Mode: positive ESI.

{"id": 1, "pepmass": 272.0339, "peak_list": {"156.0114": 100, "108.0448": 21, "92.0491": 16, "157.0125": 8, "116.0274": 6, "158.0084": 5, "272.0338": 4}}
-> Tentatively sulfamethizole, Cc1nnc(NS(=O)(=O)c2ccc(N)cc2)s1 (C9H10N4O2S2, [M+H]+). What was isolated is the M+1 isotope of that ion. Confidence 0.60. Retention 2.7 min.

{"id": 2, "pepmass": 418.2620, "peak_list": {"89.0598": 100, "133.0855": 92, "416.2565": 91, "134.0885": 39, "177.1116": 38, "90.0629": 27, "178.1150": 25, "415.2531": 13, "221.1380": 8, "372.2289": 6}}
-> Best ion formula, uncertain: C21H40NO5S+. The call may need more than this one scan. Confidence 0.53. Retention 2.8 min.

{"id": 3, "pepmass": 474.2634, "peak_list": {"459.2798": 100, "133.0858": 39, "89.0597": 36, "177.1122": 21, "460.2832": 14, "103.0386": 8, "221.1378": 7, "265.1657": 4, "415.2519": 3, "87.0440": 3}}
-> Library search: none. No formula scored well. Low-mass fragments fit 103.0386 C4H7O3+, 89.0597 C4H9O2+. Retention 2.9 min.

{"id": 4, "pepmass": 462.2885, "peak_list": {"133.0856": 100, "89.0596": [97, "C4H9O2+"], "177.1120": 40, "459.2796": 38, "460.2827": 31, "134.0889": 13, "221.1379": [10, "C10H21O5+"], "90.0631": 9, "178.1151": 8, "87.0441": [6, "C4H7O2+"]}}
-> C19H44NO11+; most likely C19H40O11 as [M+NH4]+. No structure assigned. A better scan would help confirm this. Confidence 0.83. Retention 2.8 min.
Chance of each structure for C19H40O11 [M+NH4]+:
  OCCOCCOCCOCCOCCOCCOCCOCCOCCOCO, p=23%
  COC(O)COCCOCCOCCOCCOCCOCCOCCOCCO, p=3%
  something else, p=74%

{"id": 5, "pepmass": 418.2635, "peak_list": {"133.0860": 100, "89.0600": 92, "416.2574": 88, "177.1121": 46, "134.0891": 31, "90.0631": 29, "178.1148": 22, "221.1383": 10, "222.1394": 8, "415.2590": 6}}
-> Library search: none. No formula scored well. Low-mass fragments fit 89.0600 C4H9O2+. Retention 2.7 min.

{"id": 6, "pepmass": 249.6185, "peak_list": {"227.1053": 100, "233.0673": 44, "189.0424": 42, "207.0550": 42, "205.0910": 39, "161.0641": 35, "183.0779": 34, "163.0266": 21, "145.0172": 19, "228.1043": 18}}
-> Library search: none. No formula scored well. Retention 2.9 min.

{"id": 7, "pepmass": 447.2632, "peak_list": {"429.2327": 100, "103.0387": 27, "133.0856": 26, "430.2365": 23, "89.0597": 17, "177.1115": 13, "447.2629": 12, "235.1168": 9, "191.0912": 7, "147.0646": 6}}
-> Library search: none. No formula scored well. Low-mass fragments fit 103.0387 C4H7O3+, 89.0597 C4H9O2+. Retention 2.8 min.

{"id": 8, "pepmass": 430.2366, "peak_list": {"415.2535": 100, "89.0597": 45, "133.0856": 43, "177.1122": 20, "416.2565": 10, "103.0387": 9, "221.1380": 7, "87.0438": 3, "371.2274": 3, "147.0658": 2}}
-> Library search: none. No formula scored well. Low-mass fragments fit 103.0387 C4H7O3+, 89.0597 C4H9O2+. Retention 2.8 min.

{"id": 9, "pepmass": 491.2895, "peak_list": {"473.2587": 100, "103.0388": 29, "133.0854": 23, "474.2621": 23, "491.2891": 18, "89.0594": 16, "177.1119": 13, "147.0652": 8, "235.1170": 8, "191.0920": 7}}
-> Best ion formula, uncertain: C28H44O5P+. The call may need more than this one scan. Retention 2.9 min.

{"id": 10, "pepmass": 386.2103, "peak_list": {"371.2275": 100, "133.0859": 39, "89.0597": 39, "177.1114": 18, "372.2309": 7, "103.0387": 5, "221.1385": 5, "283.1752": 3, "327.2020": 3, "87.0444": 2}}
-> Likely magnesium adduct ion: MgC13H34N2O9+. A better scan would help confirm this. Confidence 0.73. Retention 2.7 min.

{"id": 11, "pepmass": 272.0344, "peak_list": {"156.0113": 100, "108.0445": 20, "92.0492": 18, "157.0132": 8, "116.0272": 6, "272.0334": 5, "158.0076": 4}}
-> Likely sulfamethizole, Cc1nnc(NS(=O)(=O)c2ccc(N)cc2)s1 (C9H10N4O2S2, [M+H]+). What was isolated is the M+1 isotope of that ion. Confidence 0.73. Retention 2.7 min.

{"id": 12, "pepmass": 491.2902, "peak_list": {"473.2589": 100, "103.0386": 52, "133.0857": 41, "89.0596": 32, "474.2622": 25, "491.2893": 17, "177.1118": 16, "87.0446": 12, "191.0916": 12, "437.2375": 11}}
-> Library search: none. No formula scored well. Low-mass fragments fit 103.0386 C4H7O3+, 89.0596 C4H9O2+, 87.0446 C4H7O2+. Retention 2.9 min.

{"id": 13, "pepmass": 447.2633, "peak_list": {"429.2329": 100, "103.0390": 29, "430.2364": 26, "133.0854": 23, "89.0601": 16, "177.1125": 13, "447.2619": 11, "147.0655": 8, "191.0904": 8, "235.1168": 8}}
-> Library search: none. No formula scored well. Low-mass fragments fit 103.0390 C4H7O3+, 89.0601 C4H9O2+. Retention 2.8 min.

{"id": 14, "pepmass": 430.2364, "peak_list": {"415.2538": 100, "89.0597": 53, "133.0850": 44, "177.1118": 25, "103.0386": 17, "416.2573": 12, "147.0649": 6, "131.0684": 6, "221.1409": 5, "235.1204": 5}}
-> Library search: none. No formula scored well. Low-mass fragments fit 103.0386 C4H7O3+, 89.0597 C4H9O2+. Retention 2.8 min.

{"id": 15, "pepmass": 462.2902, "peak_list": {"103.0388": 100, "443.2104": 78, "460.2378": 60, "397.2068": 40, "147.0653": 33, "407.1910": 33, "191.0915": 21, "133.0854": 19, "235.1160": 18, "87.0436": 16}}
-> C19H44NO11+; most likely C19H40O11 as [M+NH4]+. No structure assigned. Much of the strong signal is not assigned to this ion. Retention 2.8 min.

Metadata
Species: Homo sapiens
Acquired on: maXis impact HD
Material: stool (fecal swab)
Extract: 90% ethanol-water
Method: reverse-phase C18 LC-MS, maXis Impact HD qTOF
Project: American Gut Phase 1 - Metabolomics
